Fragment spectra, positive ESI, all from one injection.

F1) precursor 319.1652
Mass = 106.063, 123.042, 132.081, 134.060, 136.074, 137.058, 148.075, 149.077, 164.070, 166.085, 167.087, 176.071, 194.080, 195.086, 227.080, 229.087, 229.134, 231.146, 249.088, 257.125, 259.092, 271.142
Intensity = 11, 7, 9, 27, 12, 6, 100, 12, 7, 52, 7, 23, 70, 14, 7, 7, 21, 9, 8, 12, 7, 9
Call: Ion C17H23N2O4+, likely [M+H]+ of C17H22N2O4; structure open. Confidence 0.83. Observed at 3.9 min.
Peak assignments: 123.042 C7H7O2+; 132.081 C9H10N+; 134.060 C8H8NO+; 136.074 C8H10NO+; 137.058 C8H9O2+; 148.075 C9H10NO+; 164.070 C9H10NO2+; 166.085 C9H12NO2+; 176.071 C10H10NO2+; 194.080 C10H12NO3+; 229.134 C14H17N2O+ (loss of C3H6O3); 249.088 C12H13N2O4+ (loss of C5H10); 257.125 C15H17N2O2+ (loss of C2H6O2); 271.142 C16H19N2O2+ (loss of CH4O2)

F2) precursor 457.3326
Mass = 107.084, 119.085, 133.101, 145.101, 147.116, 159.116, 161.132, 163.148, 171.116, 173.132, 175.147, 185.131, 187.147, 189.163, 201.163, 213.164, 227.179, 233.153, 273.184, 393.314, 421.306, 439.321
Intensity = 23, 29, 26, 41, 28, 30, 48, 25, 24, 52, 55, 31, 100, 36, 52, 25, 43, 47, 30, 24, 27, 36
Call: Ion C29H45O4+, likely [M+H]+ of C29H44O4; structure open. Confidence 0.86. Observed at 5.3 min.
Peak assignments: 107.084 C8H11+; 119.085 C9H11+; 133.101 C10H13+; 145.101 C11H13+; 147.116 C11H15+; 159.116 C12H15+; 161.132 C12H17+; 163.148 C12H19+; 171.116 C13H15+; 173.132 C13H17+; 175.147 C13H19+; 185.131 C14H17+; 187.147 C14H19+; 189.163 C14H21+; 201.163 C15H21+; 213.164 C16H21+; 227.179 C17H23+; 233.153 C15H21O2+; 273.184 C18H25O2+; 393.314 C28H41O+ (loss of CH2O2 + H2O); 421.306 C29H41O2+ (loss of 2 H2O); 439.321 C29H43O3+ (loss of H2O)

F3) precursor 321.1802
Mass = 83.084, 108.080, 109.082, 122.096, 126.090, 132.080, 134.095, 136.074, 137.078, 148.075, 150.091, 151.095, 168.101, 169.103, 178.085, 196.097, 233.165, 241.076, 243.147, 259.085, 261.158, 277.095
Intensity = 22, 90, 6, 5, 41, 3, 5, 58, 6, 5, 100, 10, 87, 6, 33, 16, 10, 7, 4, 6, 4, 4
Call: Ion C17H25N2O4+, likely [M+H]+ of C17H24N2O4; structure open. Confidence 0.89. Observed at 4.0 min.
Peak assignments: 83.084 C6H11+; 108.080 C7H10N+; 122.096 C8H12N+; 126.090 C7H12NO+; 134.095 C9H12N+; 136.074 C8H10NO+; 148.075 C9H10NO+; 150.091 C9H12NO+; 168.101 C9H14NO2+; 178.085 C10H12NO2+; 196.097 C10H14NO3+; 233.165 C14H21N2O+ (loss of C3H4O3); 243.147 C15H19N2O+ (loss of C2H6O3)

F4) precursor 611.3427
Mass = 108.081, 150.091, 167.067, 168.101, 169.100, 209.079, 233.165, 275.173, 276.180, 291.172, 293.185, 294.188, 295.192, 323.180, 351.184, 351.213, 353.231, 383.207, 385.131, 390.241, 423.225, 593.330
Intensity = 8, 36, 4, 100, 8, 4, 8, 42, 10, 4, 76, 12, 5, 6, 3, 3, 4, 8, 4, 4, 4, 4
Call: Ion C33H47N4O7+, likely [M+H]+ of C33H46N4O7; structure open. Class: Tetrapyrroles and derivatives. Confidence 0.81. Observed at 4.8 min.
Peak assignments: 108.081 C7H10N+; 150.091 C9H12NO+; 167.067 C4H11N2O5+; 168.101 C9H14NO2+; 169.100 C13H13+; 233.165 C14H21N2O+; 275.173 C16H23N2O2+; 276.180 C13H26NO5+; 293.185 C16H25N2O3+

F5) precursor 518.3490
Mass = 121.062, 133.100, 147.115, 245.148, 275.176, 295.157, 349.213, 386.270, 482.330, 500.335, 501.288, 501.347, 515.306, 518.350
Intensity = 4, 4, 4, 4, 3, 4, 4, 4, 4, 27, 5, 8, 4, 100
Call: Neutral losses: H2O to 500.335. By mass alone: 133.100 C10H13+. Formula: undetermined. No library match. Observed at 5.2 min.

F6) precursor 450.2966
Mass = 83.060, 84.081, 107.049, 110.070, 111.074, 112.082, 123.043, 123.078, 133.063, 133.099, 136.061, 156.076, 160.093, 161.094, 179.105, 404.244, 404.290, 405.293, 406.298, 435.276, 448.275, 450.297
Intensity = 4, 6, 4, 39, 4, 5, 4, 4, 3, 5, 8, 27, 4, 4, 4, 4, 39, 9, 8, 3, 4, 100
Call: Ion C24H40N3O5+, likely [M+H]+ of C24H39N3O5; structure open. Class: Carboxylic acids and derivatives. Confidence 0.76. Observed at 4.2 min.
Peak assignments: 83.060 C4H7N2+; 84.081 C5H10N+; 107.049 C7H7O+; 110.070 C5H8N3+; 123.043 C7H7O2+; 133.099 C10H13+; 136.061 C4H10NO4+; 156.076 C6H10N3O2+; 179.105 C11H15O2+; 404.244 C23H34NO5+ (loss of CH6N2); 404.290 C23H38N3O3+ (loss of CH2O2); 450.297 C24H40N3O5+ (precursor)

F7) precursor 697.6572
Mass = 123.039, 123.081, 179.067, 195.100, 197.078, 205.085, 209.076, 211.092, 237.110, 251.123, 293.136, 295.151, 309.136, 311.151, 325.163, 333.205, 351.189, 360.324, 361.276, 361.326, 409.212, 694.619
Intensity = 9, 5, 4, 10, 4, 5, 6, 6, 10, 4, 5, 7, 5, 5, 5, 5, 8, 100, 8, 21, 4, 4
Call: Composition C44H86N2NaO2+; not identified further. A better scan would help confirm this. Confidence 0.95. Observed at 9.2 min.

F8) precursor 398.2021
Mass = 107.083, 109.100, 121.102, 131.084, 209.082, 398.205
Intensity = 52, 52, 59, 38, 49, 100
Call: Tentative composition C22H30NaO5+. What was isolated is the M+1 isotope of that ion. Confidence 0.66. Observed at 6.4 min.

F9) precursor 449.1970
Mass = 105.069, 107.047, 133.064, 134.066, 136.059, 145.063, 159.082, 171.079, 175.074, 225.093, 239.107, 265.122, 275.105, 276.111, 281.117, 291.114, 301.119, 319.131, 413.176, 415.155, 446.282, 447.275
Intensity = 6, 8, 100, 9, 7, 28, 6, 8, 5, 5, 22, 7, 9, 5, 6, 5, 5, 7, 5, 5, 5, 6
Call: Ion C27H29O6+, likely [M+H]+ of C27H28O6; structure open. Confidence 0.85. Observed at 4.4 min.
Peak assignments: 105.069 C8H9+; 133.064 C9H9O+; 145.063 C10H9O+; 171.079 C12H11O+; 175.074 C11H11O2+; 239.107 C16H15O2+; 265.122 C18H17O2+; 275.105 C19H15O2+; 281.117 C18H17O3+; 301.119 C21H17O2+; 319.131 C21H19O3+; 413.176 C27H25O4+ (loss of 2 H2O); 415.155 C26H23O5+ (loss of CH6O)

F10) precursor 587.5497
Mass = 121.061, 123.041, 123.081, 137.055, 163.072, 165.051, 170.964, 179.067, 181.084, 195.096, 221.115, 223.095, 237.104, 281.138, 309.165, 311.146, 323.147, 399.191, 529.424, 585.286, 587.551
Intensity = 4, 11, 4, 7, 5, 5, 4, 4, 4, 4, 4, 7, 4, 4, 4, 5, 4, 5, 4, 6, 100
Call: Tentative composition C36H72N2NaO2+. Another ion of the same compound would help confirm this. Observed at 9.0 min.

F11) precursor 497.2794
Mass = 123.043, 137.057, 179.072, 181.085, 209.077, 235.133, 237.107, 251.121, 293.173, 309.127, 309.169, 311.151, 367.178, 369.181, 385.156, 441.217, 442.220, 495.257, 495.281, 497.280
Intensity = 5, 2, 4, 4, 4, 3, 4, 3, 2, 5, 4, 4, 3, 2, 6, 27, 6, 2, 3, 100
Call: Tentatively Cc1c(C)c(S(=O)(=O)NC(N)=NCCCC(N)C(=O)OC(C)(C)C)c(C)c2c1OC(C)(C)CC2 (C24H40N4O5S, [M+H]+). A better scan would help confirm this. Confidence 0.53. Observed at 8.0 min.
Structure candidates for C24H40N4O5S [M+H]+, most likely first: Cc1c(C)c(S(=O)(=O)NC(N)=NCCCC(N)C(=O)OC(C)(C)C)c(C)c2c1OC(C)(C)CC2 (0.53); other (0.47)
Peak assignments: 123.043 C7H7O2+; 179.072 C7H15O3S+; 181.085 C10H13O3+; 251.121 C13H19N2OS+; 293.173 C17H25O4+; 309.127 C15H21N2O3S+; 311.151 C14H23N4O2S+; 369.181 C18H29N2O4S+; 441.217 C20H33N4O5S+ (loss of C4H8); 497.280 C24H41N4O5S+ (precursor)

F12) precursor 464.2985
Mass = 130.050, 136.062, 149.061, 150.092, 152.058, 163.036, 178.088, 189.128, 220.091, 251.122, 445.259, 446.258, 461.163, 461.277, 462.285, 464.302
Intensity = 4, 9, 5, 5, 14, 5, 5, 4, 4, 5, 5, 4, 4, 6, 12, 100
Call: Tentative composition C26H42NO6+. A better scan would help confirm this. Observed at 4.3 min.

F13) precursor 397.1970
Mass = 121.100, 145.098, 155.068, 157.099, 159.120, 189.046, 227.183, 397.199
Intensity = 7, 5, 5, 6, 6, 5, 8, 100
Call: Tentative composition C22H30NaO5+. A better scan would help confirm this. Confidence 0.72. Observed at 6.4 min.
Peak assignments: 121.100 C9H13+; 397.199 C22H30NaO5+ (precursor)

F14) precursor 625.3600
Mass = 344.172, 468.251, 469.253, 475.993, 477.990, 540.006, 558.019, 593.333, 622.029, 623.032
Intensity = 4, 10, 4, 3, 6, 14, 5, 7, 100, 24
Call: Composition C34H49N4O7+; not identified further. A better scan would help confirm this. Much of the strong signal is not assigned to this ion. Observed at 4.2 min.

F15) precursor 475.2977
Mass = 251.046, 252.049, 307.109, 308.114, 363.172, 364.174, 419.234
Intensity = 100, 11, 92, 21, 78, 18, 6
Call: Ion C28H44O4P+, likely [M+H]+ of C28H43O4P; structure open. Class: Organic phosphoric acids and derivatives. Confidence 0.90. Observed at 8.0 min.
Structure candidates for C28H43O4P [M+H]+, most likely first: bis(2,4-ditert-butylphenyl) hydrogen phosphate, CC(C)(C)c1ccc(OP(=O)(O)Oc2ccc(C(C)(C)C)cc2C(C)(C)C)c(C(C)(C)C)c1 (0.30); bis(2,6-ditert-butylphenyl) hydrogen phosphate, CC(C)(C)c1cccc(C(C)(C)C)c1OP(=O)(O)Oc1c(C(C)(C)C)cccc1C(C)(C)C (0.07); CC(C)(C)CC(C)(C)c1ccc(OP(=O)(O)Oc2ccc(C(C)(C)CC(C)(C)C)cc2)cc1 (0.04); bis(3,5-ditert-butylphenyl) hydrogen phosphate, CC(C)(C)c1cc(OP(=O)(O)Oc2cc(C(C)(C)C)cc(C(C)(C)C)c2)cc(C(C)(C)C)c1 (0.03); other (0.56)
Peak assignments: 307.109 C16H20O4P+; 363.172 C20H28O4P+; 419.234 C24H36O4P+ (loss of C4H8)

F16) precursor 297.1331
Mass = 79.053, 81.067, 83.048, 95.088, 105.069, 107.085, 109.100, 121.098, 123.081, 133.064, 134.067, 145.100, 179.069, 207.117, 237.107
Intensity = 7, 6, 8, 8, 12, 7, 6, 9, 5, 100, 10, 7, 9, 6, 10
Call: Ion C15H21O6+, likely [M+H]+ of C15H20O6; structure open. Confidence 0.89. Observed at 5.5 min.
Peak assignments: 79.053 C6H7+; 83.048 C5H7O+; 105.069 C8H9+; 107.085 C8H11+; 109.100 C8H13+; 133.064 C9H9O+; 145.100 C11H13+; 179.069 C10H11O3+

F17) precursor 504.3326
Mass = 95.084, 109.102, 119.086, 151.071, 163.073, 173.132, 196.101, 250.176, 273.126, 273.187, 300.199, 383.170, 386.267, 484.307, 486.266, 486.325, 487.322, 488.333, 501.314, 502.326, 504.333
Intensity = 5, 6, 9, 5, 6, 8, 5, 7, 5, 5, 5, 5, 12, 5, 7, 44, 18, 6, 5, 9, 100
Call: Tentative composition C29H46NO6+. Another ion of the same compound would help confirm this. Observed at 5.0 min.

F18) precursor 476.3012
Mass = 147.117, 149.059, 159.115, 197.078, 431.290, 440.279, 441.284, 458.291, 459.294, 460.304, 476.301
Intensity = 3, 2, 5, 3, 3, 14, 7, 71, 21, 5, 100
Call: Ion C27H42NO6+, likely [M+H]+ of C27H41NO6; structure open. Confidence 0.86. Observed at 4.8 min.
Peak assignments: 159.115 C12H15+; 440.279 C27H38NO4+ (loss of 2 H2O); 458.291 C27H40NO5+ (loss of H2O); 476.301 C27H42NO6+ (precursor)

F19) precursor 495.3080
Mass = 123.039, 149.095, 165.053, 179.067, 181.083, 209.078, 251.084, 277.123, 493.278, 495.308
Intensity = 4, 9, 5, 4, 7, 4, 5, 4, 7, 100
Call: Ion C29H44NaO5+, likely [M+Na]+ of C29H44O5; structure open. Another ion of the same compound would help confirm this. Confidence 0.84. Observed at 5.5 min.
Peak assignments: 149.095 C10H13O+; 165.053 C9H9O3+; 179.067 C8H12NaO3+; 181.083 C8H14NaO3+; 495.308 C29H44NaO5+ (precursor)

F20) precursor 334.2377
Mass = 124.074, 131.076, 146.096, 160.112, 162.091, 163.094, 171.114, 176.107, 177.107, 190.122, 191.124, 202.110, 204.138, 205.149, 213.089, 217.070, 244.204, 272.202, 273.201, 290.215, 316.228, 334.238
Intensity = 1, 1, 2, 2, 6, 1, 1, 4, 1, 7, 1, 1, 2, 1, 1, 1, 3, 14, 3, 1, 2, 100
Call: Ion C20H32NO3+, likely [M+H]+ of C20H31NO3; structure open. Confidence 0.84. Observed at 4.3 min.
Peak assignments: 124.074 C7H10NO+; 146.096 C10H12N+; 160.112 C11H14N+; 162.091 C10H12NO+; 176.107 C11H14NO+; 190.122 C12H16NO+; 204.138 C13H18NO+; 244.204 C17H26N+ (loss of C3H6O3); 272.202 C18H26NO+ (loss of C2H6O2); 334.238 C20H32NO3+ (precursor)

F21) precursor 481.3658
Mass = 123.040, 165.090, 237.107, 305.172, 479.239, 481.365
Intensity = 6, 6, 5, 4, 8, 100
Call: Tentative composition C30H50NaO3+. Another ion of the same compound would help confirm this. Observed at 7.4 min.

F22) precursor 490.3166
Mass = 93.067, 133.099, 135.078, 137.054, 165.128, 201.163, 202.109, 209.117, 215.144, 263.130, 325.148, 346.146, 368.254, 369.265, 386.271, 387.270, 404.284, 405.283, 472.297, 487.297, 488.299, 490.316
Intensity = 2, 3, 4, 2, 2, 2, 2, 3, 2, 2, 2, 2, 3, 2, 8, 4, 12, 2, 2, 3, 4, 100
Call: Tentative composition C28H44NO6+. A better scan would help confirm this. Observed at 4.8 min.

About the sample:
Source: Ceratotherium simum simum
MS platform: maXis
Preparation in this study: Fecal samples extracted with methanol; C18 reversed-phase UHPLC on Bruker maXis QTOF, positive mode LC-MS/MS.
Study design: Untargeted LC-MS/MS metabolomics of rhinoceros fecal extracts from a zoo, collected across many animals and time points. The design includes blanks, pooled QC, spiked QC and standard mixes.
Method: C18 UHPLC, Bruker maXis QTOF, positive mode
Extract: methanol
Material: feces
Data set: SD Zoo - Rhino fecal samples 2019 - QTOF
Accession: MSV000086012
